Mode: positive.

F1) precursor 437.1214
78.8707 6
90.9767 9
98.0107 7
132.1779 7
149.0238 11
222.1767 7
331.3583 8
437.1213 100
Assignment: Ion formula probably C22H22NaO8+. Retention 3.7 min.

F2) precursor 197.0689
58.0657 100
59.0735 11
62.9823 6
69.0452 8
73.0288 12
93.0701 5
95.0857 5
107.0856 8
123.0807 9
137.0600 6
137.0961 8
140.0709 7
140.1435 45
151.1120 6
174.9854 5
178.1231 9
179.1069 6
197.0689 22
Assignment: By mass alone: 140.0709 C7H10NO2+, 137.0600 C8H9O2+, 123.0807 C8H11O+, 93.0701 C7H9+, 73.0288 C3H5O2+, 69.0452 C3H5N2+, 58.0657 C3H8N+. Retention 2.3 min.

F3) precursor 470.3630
69.0703 16 C5H9+
79.0544 11 C6H7+
81.0702 92 C6H9+
95.0857 40 C7H11+
109.1015 33 C8H13+
121.1015 14 C9H13+
123.1170 18 C9H15+
125.0599 12 C7H9O2+
135.0443 12 C8H7O2+
135.1171 13 C10H15+
137.1328 15 C10H17+
141.0550 11 C7H9O3+
149.1323 19 C11H17+
153.0549 49 C8H9O3+
167.0706 78 C9H11O3+
168.0736 10
171.0655 100
207.1013 10 C12H15O3+
Assignment: The ion is C30H48NO3+. Likely class: Prenol lipids. (p = 1.00). Retention 7.3 min.

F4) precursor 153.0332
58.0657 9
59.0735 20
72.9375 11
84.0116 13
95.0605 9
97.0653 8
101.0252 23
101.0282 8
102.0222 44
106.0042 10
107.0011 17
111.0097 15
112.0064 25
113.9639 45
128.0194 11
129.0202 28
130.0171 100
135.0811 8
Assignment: Unknown. Retention 4.6 min.

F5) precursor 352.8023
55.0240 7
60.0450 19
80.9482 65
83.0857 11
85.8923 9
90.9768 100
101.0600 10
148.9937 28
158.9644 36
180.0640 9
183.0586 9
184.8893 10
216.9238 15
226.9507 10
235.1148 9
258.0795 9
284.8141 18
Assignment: Likely inorganic or metal-containing ion. (p = 0.80). Retention 7.1 min.

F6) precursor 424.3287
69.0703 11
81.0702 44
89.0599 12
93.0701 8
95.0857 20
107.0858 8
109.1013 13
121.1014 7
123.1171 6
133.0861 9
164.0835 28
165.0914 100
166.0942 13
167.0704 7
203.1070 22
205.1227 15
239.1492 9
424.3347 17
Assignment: By mass alone: 165.0914 C10H13O2+, 133.0861 C6H13O3+, 123.1171 C9H15+, 121.1014 C9H13+, 109.1013 C8H13+, 107.0858 C8H11+, 95.0857 C7H11+, 93.0701 C7H9+, 89.0599 C4H9O2+, 81.0702 C6H9+, 69.0703 C5H9+. Retention 7.6 min.

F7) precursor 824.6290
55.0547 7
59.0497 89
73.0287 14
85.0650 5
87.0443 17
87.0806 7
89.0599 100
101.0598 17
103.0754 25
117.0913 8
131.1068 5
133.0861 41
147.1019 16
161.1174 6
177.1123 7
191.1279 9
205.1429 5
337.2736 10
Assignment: By mass alone: 161.1174 C8H17O3+, 147.1019 C7H15O3+, 133.0861 C6H13O3+, 131.1068 C7H15O2+, 117.0913 C6H13O2+, 103.0754 C5H11O2+, 101.0598 C5H9O2+, 89.0599 C4H9O2+, 87.0806 C5H11O+, 87.0443 C4H7O2+, 85.0650 C5H9O+, 73.0287 C3H5O2+, 59.0497 C3H7O+, 55.0547 C4H7+. Retention 8.1 min.

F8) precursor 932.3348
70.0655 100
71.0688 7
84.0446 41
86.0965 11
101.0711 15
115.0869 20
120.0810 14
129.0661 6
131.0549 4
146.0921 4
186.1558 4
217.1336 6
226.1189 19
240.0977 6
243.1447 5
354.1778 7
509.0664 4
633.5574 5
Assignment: By mass alone: 129.0661 C5H9N2O2+, 120.0810 C8H10N+, 115.0869 C5H11N2O+, 101.0711 C4H9N2O+, 86.0965 C5H12N+, 84.0446 C4H6NO+, 70.0655 C4H8N+. Retention 3.5 min.

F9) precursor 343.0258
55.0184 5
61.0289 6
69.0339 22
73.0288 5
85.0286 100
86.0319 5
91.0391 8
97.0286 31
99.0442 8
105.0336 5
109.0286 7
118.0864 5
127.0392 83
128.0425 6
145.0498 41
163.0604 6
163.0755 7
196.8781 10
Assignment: By mass alone: 145.0498 C6H9O4+, 127.0392 C6H7O3+, 118.0864 C5H12NO2+, 109.0286 C6H5O2+, 99.0442 C5H7O2+, 97.0286 C5H5O2+, 91.0391 C3H7O3+, 85.0286 C4H5O2+, 73.0288 C3H5O2+, 69.0339 C4H5O+, 61.0289 C2H5O2+. Retention 0.3 min.

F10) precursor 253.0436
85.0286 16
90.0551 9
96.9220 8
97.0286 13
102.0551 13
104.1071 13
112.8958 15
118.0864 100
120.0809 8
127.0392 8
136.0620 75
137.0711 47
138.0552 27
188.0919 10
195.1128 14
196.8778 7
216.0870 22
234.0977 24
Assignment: By mass alone: 127.0392 C6H7O3+, 102.0551 C4H8NO2+, 97.0286 C5H5O2+, 90.0551 C3H8NO2+, 85.0286 C4H5O2+. Retention 0.3 min.

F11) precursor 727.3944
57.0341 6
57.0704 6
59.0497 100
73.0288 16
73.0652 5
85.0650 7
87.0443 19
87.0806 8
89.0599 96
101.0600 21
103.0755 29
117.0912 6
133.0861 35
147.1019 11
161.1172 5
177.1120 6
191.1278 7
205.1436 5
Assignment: By mass alone: 147.1019 C7H15O3+, 133.0861 C6H13O3+, 117.0912 C6H13O2+, 103.0755 C5H11O2+, 101.0600 C5H9O2+, 89.0599 C4H9O2+, 87.0806 C5H11O+, 87.0443 C4H7O2+, 85.0650 C5H9O+, 73.0288 C3H5O2+, 59.0497 C3H7O+. Retention 7.2 min.

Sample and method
Organism: Mus musculus
Acquired on: Q Exactive
Preparation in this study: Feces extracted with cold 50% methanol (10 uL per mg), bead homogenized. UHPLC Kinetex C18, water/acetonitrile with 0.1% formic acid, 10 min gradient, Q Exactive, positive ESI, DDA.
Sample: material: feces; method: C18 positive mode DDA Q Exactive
Title: Maternal Infant Mouse Antibiotics
Keywords: antibiotics, milk
MassIVE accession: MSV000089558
